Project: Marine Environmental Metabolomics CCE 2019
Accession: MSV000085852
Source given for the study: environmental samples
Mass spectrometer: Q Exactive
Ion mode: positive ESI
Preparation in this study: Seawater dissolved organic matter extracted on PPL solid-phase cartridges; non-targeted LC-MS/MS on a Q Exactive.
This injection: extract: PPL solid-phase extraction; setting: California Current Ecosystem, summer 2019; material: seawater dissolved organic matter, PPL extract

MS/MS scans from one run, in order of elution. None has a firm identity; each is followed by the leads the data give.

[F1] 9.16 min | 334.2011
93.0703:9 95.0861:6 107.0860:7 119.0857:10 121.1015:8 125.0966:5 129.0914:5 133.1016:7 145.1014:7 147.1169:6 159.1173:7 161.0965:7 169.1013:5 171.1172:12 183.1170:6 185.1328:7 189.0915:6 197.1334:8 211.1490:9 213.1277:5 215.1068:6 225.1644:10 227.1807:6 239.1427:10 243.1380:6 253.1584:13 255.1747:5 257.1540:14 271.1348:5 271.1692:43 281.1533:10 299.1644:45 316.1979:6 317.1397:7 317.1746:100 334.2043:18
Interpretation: Likely formula C19H24O4 ([M+NH4]+, ion C19H28NO4+).

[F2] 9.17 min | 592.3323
79.0549:5[C6H7+] 81.0706:3 83.0862:5[C6H11+] 93.0703:5[C7H9+] 95.0498:4 97.0653:5[C6H9O+] 97.1018:17[C7H13+] 107.0860:9[C8H11+] 109.1015:4[C8H13+] 111.0444:4[C6H7O2+] 119.0857:3 125.0599:6[C7H9O2+] 125.0963:26[C8H13O+] 133.1017:4 135.0811:5[C9H11O+] 143.0706:19[C7H11O3+] 153.0911:9[C9H13O2+] 171.1016:11[C9H15O3+] 171.1157:3 189.1122:21[C9H17O4+] 199.0963:19[C10H15O4+] 213.1122:5[C11H17O4+] 227.1279:100[C12H19O4+] 245.1376:8 351.1790:4 369.1917:14[C19H29O7+] 387.2017:35[C19H31O8+] 397.2214:15 415.2329:21[C21H35O8+ (C7H15NO4 lost)] 521.2821:7 539.2869:15[C28H43O10+ (2 H2O + NH3 lost)] 557.3029:10
Interpretation: Ion formula probably C28H50NO12+.

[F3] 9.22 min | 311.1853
111.0430:4 153.0547:9[C8H9O3+ (C9H18O2 lost)] 181.0495:4[C9H9O4+ (C8H18O lost)] 181.1222:3 191.1067:5[C12H15O2+ (C5H12O3 lost)] 209.1173:100[C12H17O3+ (C5H10O2 lost)] 237.1121:80[C13H17O4+ (C4H10O lost)] 255.1227:14[C13H19O5+ (C4H8 lost)] 293.1753:7[C17H25O4+ (H2O lost)] 311.1881:4[C17H27O5+ (precursor)]
Interpretation: Likely formula C17H26O5 ([M+H]+, ion C17H27O5+). Confidence 0.83.

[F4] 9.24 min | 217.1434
79.0549:8[C6H7+ (C5H14O4 lost)] 81.0705:6[C6H9+ (C5H12O4 lost)] 83.0862:18[C6H11+ (C5H10O4 lost)] 93.0704:8[C7H9+ (C4H12O4 lost)] 97.1017:75[C7H13+ (C4H8O4 lost)] 107.0860:33[C8H11+ (C3H10O4 lost)] 125.0963:100[C8H13O+ (C3H8O3 lost)] 135.0806:24[C9H11O+ (C2H10O3 lost)] 153.0911:20[C9H13O2+ (C2H8O2 lost)] 157.1224:9[C9H17O2+ (piece *CCCCCCCC(=O)OC)] 171.1015:5[C9H15O3+ (C2H6O lost)] 185.1173:6[C10H17O3+ (CH4O lost)] 203.1279:50[C10H19O4+ (CH2 lost)]
Interpretation: [M+H]+ of C11H20O4, probably Dimethyl azelate, COC(=O)CCCCCCCC(=O)OC. Confidence 0.71.
Ranked candidates for C11H20O4 [M+H]+: 0.71 Dimethyl azelate, COC(=O)CCCCCCCC(=O)OC; 0.04 10-Methoxy-10-oxodecanoic acid, COC(=O)CCCCCCCCC(=O)O; 0.25 other

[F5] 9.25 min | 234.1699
81.0705:3 83.0860:6[C6H11+ (C5H13NO4 lost)] 97.1017:31[C7H13+ (C4H11NO4 lost)] 107.0860:16[C8H11+ (C3H13NO4 lost)] 125.0964:57[C8H13O+ (C3H11NO3 lost)] 133.1013:9[C10H13+ (CH11NO4 lost)] 135.0806:16[C9H11O+ (C2H13NO3 lost)] 153.0911:17[C9H13O2+ (C2H11NO2 lost)] 157.1225:8[C9H17O2+ (C2H7NO2 lost)] 171.1020:3 175.1116:7 185.1172:10[C10H17O3+ (CH7NO lost)] 203.1279:100[C10H19O4+ (CH5N lost)] 217.1437:6[C11H21O4+ (NH3 lost)]
Interpretation: Tentatively Dimethyl azelate, COC(=O)CCCCCCCC(=O)OC (C11H20O4, [M+NH4]+). Confidence 0.51.
Ranked candidates for C11H20O4 [M+NH4]+: 0.51 Dimethyl azelate, COC(=O)CCCCCCCC(=O)OC; 0.06 10-Methoxy-10-oxodecanoic acid, COC(=O)CCCCCCCCC(=O)O; 0.43 other

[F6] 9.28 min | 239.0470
81.0341:1 81.0704:1 91.0547:2[C7H7+ (C5H5ClO3 lost)] 93.0705:1 95.0497:2[C6H7O+ (C6H5ClO2 lost)] 95.0862:2 105.0704:2[C8H9+ (C4H3ClO3 lost)] 107.0860:2[C8H11+ (C4HClO3 lost)] 119.0858:2[C9H11+ (C3HClO3 lost)] 121.1013:1 123.0441:1 133.0648:1 133.1012:1 147.0802:1 161.0598:16[C10H9O2+ (C2H3ClO lost)] 161.1327:3 165.0913:1 175.0754:2[C11H11O2+ (CHClO lost)] 175.1482:1 179.0856:5 179.1061:2 179.1432:1 193.1014:3 193.1588:1 197.0366:3[C10H10ClO2+ (C2H2O lost)] 203.0704:10[C12H11O3+ (HCl lost)] 204.0782:38[C12H12O3+•] 207.1384:3 211.1689:5 221.0966:2 239.0471:100[C12H12ClO3+ (precursor)]
Interpretation: Ion formula probably C12H12ClO3+. Confidence 0.67.

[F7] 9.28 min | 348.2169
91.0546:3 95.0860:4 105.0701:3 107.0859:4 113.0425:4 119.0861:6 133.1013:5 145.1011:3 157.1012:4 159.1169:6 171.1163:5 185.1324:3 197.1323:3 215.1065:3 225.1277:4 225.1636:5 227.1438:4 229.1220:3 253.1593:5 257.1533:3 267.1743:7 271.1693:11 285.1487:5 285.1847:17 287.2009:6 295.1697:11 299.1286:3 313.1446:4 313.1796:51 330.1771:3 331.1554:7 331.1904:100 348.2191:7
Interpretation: Likely formula C20H26O4 ([M+NH4]+, ion C20H30NO4+).

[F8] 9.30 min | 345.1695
81.0705:26[C6H9+] 95.0862:24[C7H11+] 105.0703:18[C8H9+] 107.0861:25[C8H11+] 119.0858:28[C9H11+] 121.1018:19[C9H13+] 123.0808:19[C8H11O+] 131.0858:17[C10H11+] 133.1012:23[C10H13+] 145.1015:25[C11H13+] 147.1171:19[C11H15+ (C9H10O5 lost)] 157.1010:27[C12H13+ (C8H12O5 lost)] 159.1174:22[C12H15+ (C8H10O5 lost)] 161.0965:16[C11H13O+ (C9H12O4 lost)] 171.1169:27[C13H15+ (C7H10O5 lost)] 173.0962:22[C12H13O+ (C8H12O4 lost)] 183.1171:23[C14H15+ (C6H10O5 lost)] 197.1333:17[C15H17+ (C5H8O5 lost)] 211.1122:19[C15H15O+ (C5H10O4 lost)] 211.1488:18[C16H19+ (C4H6O5 lost)] 225.1280:27[C16H17O+ (C4H8O4 lost)] 226.2173:17 229.1225:17[C15H17O2+ (C5H8O3 lost)] 239.1435:19[C17H19O+ (C3H6O4 lost)] 267.1384:26[C18H19O2+ (C2H6O3 lost)] 271.1694:18[C18H23O2+ (C2H2O3 lost)] 281.1542:17[C19H21O2+ (CH2O2 + H2O lost)] 284.2589:17 285.1484:31 299.1643:34[C19H23O3+ (CH2O2 lost)] 299.2008:18 309.1487:20[C20H21O3+ (2 H2O lost)] 309.1854:18 327.1590:45 327.1961:49 345.1688:100[C20H25O5+ (precursor)]
Interpretation: Ion formula C20H25O5+; adduct and structure open. Confidence 1.00.

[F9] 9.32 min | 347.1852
81.0704:23[C6H9+] 91.0547:19[C7H7+] 93.0704:24[C7H9+] 95.0862:24[C7H11+] 105.0701:23[C8H9+] 107.0859:32[C8H11+] 109.1012:22[C8H13+] 119.0858:26[C9H11+] 121.1015:21[C9H13+] 133.1013:26[C10H13+] 145.1014:25[C11H13+] 157.1010:29[C12H13+ (C8H14O5 lost)] 159.1171:30[C12H15+ (C8H12O5 lost)] 171.1170:25[C13H15+ (C7H12O5 lost)] 173.1328:21[C13H17+ (C7H10O5 lost)] 183.1169:20[C14H15+ (C6H12O5 lost)] 185.0959:20[C13H13O+ (C7H14O4 lost)] 185.1325:21[C14H17+ (C6H10O5 lost)] 199.1114:22 209.1330:24[C16H17+ (C4H10O5 lost)] 223.1486:20[C17H19+ (C3H8O5 lost)] 227.1420:29 241.1584:22 255.1744:19[C18H23O+ (C2H4O4 lost)] 269.1536:38[C18H21O2+ (C2H6O3 lost)] 283.1691:38 284.1721:19 287.1645:32[C18H23O3+ (C2H4O2 lost)] 301.1799:39[C19H25O3+ (CH2O2 lost)] 311.1634:53 312.1676:39 315.1591:29[C19H23O4+ (CH4O lost)] 329.1743:65 329.2105:26 330.1766:47 347.1849:100[C20H27O5+ (precursor)]
Interpretation: Ion formula C20H27O5+; adduct and structure open. Confidence 0.99.

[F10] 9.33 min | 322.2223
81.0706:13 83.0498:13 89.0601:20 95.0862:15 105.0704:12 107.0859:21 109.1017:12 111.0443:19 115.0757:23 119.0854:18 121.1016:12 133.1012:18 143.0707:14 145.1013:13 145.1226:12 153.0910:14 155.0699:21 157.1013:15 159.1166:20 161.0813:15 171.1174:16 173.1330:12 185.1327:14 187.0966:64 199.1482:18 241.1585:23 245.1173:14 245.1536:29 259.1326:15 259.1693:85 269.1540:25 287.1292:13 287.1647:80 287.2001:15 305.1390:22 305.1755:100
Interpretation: Ion formula C15H32NO6+; adduct and structure open. A better scan would help confirm this. Some main peaks are unassigned, so the spectrum may be mixed.

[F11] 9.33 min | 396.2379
81.0705:26[C6H9+] 93.0702:21[C7H9+] 95.0861:27[C7H11+] 107.0860:27[C8H11+] 119.0860:28[C9H11+] 121.1016:28[C9H13+] 133.1013:31[C10H13+] 135.1171:30[C10H15+] 145.1012:25[C11H13+] 159.1174:21[C12H15+] 165.0914:22[C10H13O2+] 171.1165:33[C13H15+] 199.1120:25[C14H15O+ (C7H19NO5 lost)] 203.1069:24[C13H15O2+ (C8H19NO4 lost)] 217.1221:21[C14H17O2+ (C7H17NO4 lost)] 241.1213:27 255.1744:27[C18H23O+ (C3H11NO5 lost)] 273.1487:22 283.1696:34[C19H23O2+ (C2H11NO4 lost)] 287.1648:26[C18H23O3+ (C3H11NO3 lost)] 291.1957:28[C18H27O3+ (C3H7NO3 lost)] 301.1440:34[C18H21O4+ (C3H13NO2 lost)] 301.1797:51 315.1959:43[C20H27O3+ (CH7NO3 lost)] 319.1530:49 319.1906:26[C19H27O4+ (C2H7NO2 lost)] 329.1749:45[C20H25O4+ (CH9NO2 lost)] 333.1693:33 333.2062:41[C20H29O4+ (CH5NO2 lost)] 343.1906:64[C21H27O4+ (2 H2O + NH3 lost)] 347.1472:22 347.1856:53[C20H27O5+ (CH7NO lost)] 361.1627:42 361.2007:100 379.1729:73 379.2189:43
Interpretation: Likely formula C21H30O6 ([M+NH4]+, ion C21H34NO6+). Confidence 0.95.

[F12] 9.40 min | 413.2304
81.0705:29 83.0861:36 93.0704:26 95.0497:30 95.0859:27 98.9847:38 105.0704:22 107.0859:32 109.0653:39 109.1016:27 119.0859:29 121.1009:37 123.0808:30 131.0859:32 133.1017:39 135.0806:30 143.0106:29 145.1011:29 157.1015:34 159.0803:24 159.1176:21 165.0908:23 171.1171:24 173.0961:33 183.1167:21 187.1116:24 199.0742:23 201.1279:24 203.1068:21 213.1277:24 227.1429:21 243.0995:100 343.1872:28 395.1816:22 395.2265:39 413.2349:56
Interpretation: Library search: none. Formula: undetermined. By mass alone: 171.1171 C13H15+, 159.1176 C12H15+, 157.1015 C12H13+, 135.0806 C9H11O+, 133.1017 C10H13+, 131.0859 C10H11+, 123.0808 C8H11O+, 119.0859 C9H11+, 109.1016 C8H13+, 109.0653 C7H9O+, 107.0859 C8H11+, 105.0704 C8H9+, 95.0859 C7H11+, 95.0497 C6H7O+, 93.0704 C7H9+, 83.0861 C6H11+, 81.0705 C6H9+.

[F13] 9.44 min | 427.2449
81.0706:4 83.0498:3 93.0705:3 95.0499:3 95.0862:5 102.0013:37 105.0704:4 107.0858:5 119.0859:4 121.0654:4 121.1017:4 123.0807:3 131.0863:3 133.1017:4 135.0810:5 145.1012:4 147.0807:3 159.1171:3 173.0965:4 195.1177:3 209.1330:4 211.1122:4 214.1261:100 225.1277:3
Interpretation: The ion at 214.1261 would be the monomer if this is a proton-bound dimer. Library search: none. Formula candidates: C22H39N2O2S2+ (score 0.67, explains 100%). Top candidate: [M+H]+ of C22H38N2O2S2. If C22H39N2O2S2+: main product ions: 214.1261 C11H20NOS+, 135.0810 C9H11O+, 121.1017 C9H13+, 119.0859 C9H11+, 107.0858 C8H11+, 102.0013 C3H4NOS+, 95.0862 C7H11+.

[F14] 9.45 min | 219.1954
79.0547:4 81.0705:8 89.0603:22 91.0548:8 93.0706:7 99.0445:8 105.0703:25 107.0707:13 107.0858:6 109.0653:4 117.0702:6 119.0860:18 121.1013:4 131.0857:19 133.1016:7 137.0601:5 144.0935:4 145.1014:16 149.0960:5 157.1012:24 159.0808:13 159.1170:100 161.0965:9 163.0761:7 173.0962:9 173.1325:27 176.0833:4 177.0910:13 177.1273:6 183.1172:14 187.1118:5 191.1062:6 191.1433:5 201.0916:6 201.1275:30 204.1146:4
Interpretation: Ion formula C12H27O3+; adduct and structure open. A better scan would help confirm this.

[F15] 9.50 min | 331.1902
81.0705:11[C6H9+] 93.0704:11[C7H9+] 95.0861:13[C7H11+] 107.0860:16[C8H11+] 109.1018:14[C8H13+] 119.0859:15[C9H11+] 121.1015:13[C9H13+] 133.1013:12[C10H13+ (C10H14O4 lost)] 145.1011:12[C11H13+ (C9H14O4 lost)] 157.1013:14[C12H13+ (C8H14O4 lost)] 163.0756:13[C10H11O2+ (C10H16O2 lost)] 169.1012:12[C13H13+ (C7H14O4 lost)] 171.1166:20[C13H15+ (C7H12O4 lost)] 175.1120:11[C12H15O+ (C8H12O3 lost)] 183.1166:13[C14H15+ (C6H12O4 lost)] 185.1322:15[C14H17+ (C6H10O4 lost)] 187.1118:15[C13H15O+ (C7H12O3 lost)] 211.1128:13[C15H15O+ (C5H12O3 lost)] 211.1475:12 213.1272:12[C15H17O+ (C5H10O3 lost)] 225.1277:13[C16H17O+ (C4H10O3 lost)] 225.1638:11[C17H21+ (C3H6O4 lost)] 229.1225:14[C15H17O2+ (C5H10O2 lost)] 230.1253:13 253.1209:11 253.1591:11[C18H21O+ (C2H6O3 lost)] 267.1751:12[C19H23O+ (CH2O2 + H2O lost)] 271.1346:17[C17H19O3+ (C3H8O lost)] 271.1681:18 285.1850:28[C19H25O2+ (CH2O2 lost)] 295.1688:12 296.1717:14 299.1650:13[C19H23O3+ (CH4O lost)] 313.1797:37 314.1830:33 331.1900:100[C20H27O4+ (precursor)]
Interpretation: Ion formula C20H27O4+; adduct and structure open. Confidence 1.00.

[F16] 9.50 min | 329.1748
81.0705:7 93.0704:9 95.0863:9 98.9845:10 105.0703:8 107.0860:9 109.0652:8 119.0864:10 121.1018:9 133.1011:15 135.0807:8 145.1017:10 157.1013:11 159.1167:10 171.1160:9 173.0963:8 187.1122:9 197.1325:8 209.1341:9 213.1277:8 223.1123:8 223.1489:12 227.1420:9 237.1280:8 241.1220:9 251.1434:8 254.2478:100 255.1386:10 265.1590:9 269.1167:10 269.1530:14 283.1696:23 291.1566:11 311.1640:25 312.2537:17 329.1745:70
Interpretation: Ion formula C20H25O4+; adduct and structure open.
